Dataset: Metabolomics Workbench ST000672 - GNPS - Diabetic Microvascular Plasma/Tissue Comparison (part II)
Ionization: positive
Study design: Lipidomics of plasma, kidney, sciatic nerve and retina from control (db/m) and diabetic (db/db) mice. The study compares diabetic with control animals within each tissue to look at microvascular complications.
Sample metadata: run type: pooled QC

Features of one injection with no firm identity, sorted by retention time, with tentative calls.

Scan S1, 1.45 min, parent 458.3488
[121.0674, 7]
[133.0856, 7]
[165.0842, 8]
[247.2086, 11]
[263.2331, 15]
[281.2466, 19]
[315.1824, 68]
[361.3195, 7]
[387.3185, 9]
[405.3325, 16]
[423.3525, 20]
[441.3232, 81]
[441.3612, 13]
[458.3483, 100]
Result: Likely formula C25H44O6 ([M+NH4]+, ion C25H48NO6+). A better scan would help confirm this. (p = 0.77).
Peak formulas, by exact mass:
- 281.2466 = C18H33O2+ (C7H15NO4 lost)
- 315.1824 = C16H27O6+ (C9H21N lost)
- 441.3232 = C25H45O6+ (NH3 lost)
- 458.3483 = C25H48NO6+ precursor
Structure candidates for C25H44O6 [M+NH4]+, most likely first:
- CCCCCCC(C)(C)c1ccc(OCCOCCOCCOCCOCCO)cc1: 36%
- CCCCCCCCCc1ccc(OCCOCCOCCOCCOCCO)cc1: 4%
- CCC(C)CCC(CC)c1ccc(OCCOCCOCCOCCOCCO)cc1: 3%
- CCCCCC(C)(CC)c1ccc(OCCOCCOCCOCCOCCO)cc1: 3%
- none of these: 54%

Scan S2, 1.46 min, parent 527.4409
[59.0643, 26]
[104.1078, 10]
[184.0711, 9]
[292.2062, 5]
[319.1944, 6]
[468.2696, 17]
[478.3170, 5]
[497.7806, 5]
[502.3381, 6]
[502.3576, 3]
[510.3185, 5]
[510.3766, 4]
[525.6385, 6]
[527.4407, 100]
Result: Small ions: 104.1078 C5H14NO+.

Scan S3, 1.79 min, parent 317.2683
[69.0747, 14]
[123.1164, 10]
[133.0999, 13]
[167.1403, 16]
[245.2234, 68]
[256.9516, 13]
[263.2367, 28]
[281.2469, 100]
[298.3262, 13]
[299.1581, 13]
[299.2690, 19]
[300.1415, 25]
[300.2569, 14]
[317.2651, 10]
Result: Likely formula C18H36O4 ([M+H]+, ion C18H37O4+).

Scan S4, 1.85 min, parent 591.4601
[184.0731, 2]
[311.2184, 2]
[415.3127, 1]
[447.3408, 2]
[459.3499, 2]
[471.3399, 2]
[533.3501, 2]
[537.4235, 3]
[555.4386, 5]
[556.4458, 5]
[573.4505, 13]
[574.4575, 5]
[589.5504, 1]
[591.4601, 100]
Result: Best ion formula, uncertain: C36H63O6+. (p = 0.80).
Peak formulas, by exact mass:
- 184.0731 = C9H12O4+•
- 459.3499 = C29H47O4+ (C7H16O2 lost)
- 555.4386 = C36H59O4+ (2 H2O lost)
- 573.4505 = C36H61O5+ (H2O lost)
- 574.4575 = C36H62O5+•
- 591.4601 = C36H63O6+ precursor

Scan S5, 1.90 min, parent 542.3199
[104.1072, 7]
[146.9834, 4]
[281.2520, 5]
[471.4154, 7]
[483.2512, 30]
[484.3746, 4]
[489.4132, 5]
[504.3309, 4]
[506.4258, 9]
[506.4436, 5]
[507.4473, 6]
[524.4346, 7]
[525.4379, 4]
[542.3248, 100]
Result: A weak lead: LPC 18:2, C26H50NO7P, [M+Na]+.

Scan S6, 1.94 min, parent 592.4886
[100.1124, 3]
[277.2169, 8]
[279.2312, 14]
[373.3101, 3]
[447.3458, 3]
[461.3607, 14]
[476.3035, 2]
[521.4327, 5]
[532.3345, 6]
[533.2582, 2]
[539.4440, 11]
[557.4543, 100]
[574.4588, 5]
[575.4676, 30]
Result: Ranked ion formulas (unconfirmed): C36H66NO5+ (82% of fragment height). Precursor loses H2O + NH3 to 557.4543.

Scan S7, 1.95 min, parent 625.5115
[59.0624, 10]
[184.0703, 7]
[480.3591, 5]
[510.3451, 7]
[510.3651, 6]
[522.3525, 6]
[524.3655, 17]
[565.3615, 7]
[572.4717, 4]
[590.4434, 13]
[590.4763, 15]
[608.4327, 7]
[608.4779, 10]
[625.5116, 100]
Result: Precursor loses H2O + NH3 to 590.4763.

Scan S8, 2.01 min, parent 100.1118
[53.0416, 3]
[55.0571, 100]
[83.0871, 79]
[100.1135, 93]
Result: The ion is C6H14N+.

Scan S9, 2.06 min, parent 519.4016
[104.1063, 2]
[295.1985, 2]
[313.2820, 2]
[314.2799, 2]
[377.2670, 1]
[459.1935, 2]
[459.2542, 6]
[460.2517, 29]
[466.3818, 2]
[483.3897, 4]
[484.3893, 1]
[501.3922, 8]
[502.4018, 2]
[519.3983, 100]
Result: Precursor loses H2O to 501.3922. Small ions: 104.1063 C5H14NO+.

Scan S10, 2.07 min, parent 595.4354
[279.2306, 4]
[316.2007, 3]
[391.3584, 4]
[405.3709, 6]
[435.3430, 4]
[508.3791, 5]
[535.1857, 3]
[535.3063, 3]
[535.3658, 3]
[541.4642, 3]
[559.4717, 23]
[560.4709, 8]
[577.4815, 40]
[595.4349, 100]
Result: Best ion formula, uncertain: C36H60NaO5+. This ion alone may not settle the call.

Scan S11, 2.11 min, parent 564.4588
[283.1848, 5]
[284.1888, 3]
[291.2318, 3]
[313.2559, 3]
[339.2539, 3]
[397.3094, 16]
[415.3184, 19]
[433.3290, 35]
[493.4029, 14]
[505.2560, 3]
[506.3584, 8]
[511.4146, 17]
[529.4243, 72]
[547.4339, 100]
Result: Precursor loses NH3 to 547.4339, H2O + NH3 to 529.4243.

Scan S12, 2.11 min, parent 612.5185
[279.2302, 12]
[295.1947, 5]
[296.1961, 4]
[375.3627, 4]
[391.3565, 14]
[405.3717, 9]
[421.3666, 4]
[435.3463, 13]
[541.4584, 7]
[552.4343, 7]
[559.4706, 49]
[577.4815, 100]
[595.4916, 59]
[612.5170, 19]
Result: Likely formula C36H66O6 ([M+NH4]+, ion C36H70NO6+). (p = 0.86).
Peak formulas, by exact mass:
- 391.3565 = C26H47O2+
- 405.3717 = C27H49O2+
- 559.4706 = C36H63O4+ (2 H2O + NH3 lost)
- 577.4815 = C36H65O5+ (H2O + NH3 lost)
- 595.4916 = C36H67O6+ (NH3 lost)
- 612.5170 = C36H70NO6+ precursor

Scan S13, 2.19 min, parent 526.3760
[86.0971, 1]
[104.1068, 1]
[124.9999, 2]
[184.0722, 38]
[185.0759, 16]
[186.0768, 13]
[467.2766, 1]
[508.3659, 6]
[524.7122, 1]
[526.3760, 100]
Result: Best ion formula, uncertain: C26H55NO7P+. What was isolated is the M+2 isotope of that ion. (p = 0.82)

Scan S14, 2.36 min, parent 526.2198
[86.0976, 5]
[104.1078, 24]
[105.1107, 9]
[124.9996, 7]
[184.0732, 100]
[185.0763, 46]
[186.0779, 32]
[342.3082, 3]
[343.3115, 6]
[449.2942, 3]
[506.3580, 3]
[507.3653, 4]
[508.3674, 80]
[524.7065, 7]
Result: Small ions: 104.1078 C5H14NO+, 86.0976 C5H12N+.

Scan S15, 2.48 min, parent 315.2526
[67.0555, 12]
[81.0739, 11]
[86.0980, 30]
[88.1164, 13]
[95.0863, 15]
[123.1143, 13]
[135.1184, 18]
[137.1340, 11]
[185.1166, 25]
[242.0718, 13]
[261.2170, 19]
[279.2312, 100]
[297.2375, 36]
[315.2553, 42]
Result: Precursor loses 2 H2O to 279.2312. Small ions: 95.0863 C7H11+.

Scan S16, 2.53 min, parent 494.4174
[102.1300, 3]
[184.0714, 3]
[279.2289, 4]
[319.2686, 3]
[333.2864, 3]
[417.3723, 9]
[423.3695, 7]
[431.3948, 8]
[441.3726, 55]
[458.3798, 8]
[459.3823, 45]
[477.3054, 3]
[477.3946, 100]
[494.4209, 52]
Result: Ranked ion formulas (unconfirmed): C30H56NO4+ (69% of fragment height). Precursor loses NH3 to 477.3946, H2O + NH3 to 459.3823.

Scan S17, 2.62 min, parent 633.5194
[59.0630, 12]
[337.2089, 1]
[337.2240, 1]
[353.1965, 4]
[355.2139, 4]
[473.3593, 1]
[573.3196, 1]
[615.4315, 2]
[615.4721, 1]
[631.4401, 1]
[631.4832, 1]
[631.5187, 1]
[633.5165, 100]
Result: The ion is C38H69N2O5+. This ion alone may not settle the call.

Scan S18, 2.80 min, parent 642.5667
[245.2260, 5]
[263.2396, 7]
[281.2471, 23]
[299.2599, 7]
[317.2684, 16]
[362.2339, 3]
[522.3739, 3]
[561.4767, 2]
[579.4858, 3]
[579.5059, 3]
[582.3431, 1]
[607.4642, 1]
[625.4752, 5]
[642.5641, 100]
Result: Best ion formula, uncertain: C38H76NO6+. (p = 0.62).
Peak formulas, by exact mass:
- 245.2260 = C18H29+
- 281.2471 = C18H33O2+
- 299.2599 = C18H35O3+
- 317.2684 = C18H37O4+
- 642.5641 = C38H76NO6+ precursor
Structure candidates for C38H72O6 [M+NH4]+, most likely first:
- 4,7-di(decanoyloxy)octyl decanoate, CCCCCCCCCC(=O)OCCCC(CCC(C)OC(=O)CCCCCCCCC)OC(=O)CCCCCCCCC: 7%
- octyl 9,10-di(hexanoyloxy)octadecanoate, CCCCCCCCOC(=O)CCCCCCCC(OC(=O)CCCCC)C(CCCCCCCC)OC(=O)CCCCC: 4%
- none of these: 89%

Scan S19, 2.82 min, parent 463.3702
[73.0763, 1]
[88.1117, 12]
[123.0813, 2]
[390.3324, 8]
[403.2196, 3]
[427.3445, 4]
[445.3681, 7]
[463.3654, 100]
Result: Small ions: 123.0813 C8H11O+, 88.1117 C5H14N+.

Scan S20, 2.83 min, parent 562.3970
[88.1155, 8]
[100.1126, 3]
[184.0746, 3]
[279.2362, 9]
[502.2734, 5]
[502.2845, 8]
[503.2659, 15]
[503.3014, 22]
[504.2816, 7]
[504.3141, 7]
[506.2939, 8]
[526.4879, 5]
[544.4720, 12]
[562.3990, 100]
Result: Small ions: 100.1126 C6H14N+.

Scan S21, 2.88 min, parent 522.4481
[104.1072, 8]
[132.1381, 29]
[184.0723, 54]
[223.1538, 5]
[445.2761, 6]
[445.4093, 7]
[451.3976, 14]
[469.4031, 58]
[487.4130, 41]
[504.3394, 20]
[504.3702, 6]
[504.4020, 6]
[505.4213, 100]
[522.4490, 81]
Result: Precursor loses NH3 to 505.4213, H2O + NH3 to 487.4130. Small ions: 132.1381 C7H18NO+, 104.1072 C5H14NO+.

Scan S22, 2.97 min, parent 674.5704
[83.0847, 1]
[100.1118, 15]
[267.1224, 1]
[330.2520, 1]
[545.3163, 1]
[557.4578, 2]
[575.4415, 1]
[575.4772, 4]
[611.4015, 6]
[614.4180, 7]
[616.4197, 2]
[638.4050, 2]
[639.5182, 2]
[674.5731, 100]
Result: Best ion formula, uncertain: C42H76NO5+.

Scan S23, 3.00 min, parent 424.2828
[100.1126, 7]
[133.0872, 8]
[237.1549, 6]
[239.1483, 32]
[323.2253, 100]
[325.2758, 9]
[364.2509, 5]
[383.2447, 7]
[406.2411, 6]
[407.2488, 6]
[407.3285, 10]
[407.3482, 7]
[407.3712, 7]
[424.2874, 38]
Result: Small ions: 133.0872 C6H13O3+, 100.1126 C6H14N+.

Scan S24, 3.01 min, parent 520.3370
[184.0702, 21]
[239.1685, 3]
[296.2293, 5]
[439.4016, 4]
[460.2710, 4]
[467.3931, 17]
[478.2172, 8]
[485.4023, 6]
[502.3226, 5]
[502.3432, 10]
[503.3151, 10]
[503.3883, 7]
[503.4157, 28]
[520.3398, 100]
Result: Best ion formula, uncertain: C26H51NO7P+.

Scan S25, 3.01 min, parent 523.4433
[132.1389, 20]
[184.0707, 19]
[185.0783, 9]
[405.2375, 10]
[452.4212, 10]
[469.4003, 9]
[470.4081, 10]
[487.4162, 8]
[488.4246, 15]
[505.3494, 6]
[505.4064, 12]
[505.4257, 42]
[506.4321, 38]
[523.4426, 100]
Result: Small ions: 132.1389 C7H18NO+.

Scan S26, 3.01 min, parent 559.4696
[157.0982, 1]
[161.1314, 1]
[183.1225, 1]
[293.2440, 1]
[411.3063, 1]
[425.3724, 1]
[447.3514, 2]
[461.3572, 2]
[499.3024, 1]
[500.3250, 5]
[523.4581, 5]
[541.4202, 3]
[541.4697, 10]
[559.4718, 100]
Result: Best ion formula, uncertain: C36H63O4+. A better scan would help confirm this.

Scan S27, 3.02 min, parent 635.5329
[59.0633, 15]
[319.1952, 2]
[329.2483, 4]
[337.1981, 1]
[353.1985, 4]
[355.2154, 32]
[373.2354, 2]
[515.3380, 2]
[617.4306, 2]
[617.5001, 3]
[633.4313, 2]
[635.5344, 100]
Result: Best ion formula, uncertain: C38H71N2O5+. This ion alone may not settle the call.

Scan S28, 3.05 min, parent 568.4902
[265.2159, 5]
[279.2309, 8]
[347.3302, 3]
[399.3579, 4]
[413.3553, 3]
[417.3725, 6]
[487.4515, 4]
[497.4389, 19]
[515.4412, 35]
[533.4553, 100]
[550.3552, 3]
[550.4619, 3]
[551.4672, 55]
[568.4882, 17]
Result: Best ion formula, uncertain: C34H66NO5+. (p = 0.58).
Peak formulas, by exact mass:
- 265.2159 = C17H29O2+
- 279.2309 = C18H31O2+
- 487.4515 = C33H59O2+ (CH7NO3 lost)
- 497.4389 = C34H57O2+ (H9NO3 lost)
- 533.4553 = C34H61O4+ (H2O + NH3 lost)
- 551.4672 = C34H63O5+ (NH3 lost)
- 568.4882 = C34H66NO5+ precursor

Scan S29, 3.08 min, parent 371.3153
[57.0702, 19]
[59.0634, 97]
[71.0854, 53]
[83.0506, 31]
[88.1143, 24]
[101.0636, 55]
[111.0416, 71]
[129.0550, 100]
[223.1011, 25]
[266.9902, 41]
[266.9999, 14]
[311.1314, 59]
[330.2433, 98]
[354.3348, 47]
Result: The ion is C22H43O4+.
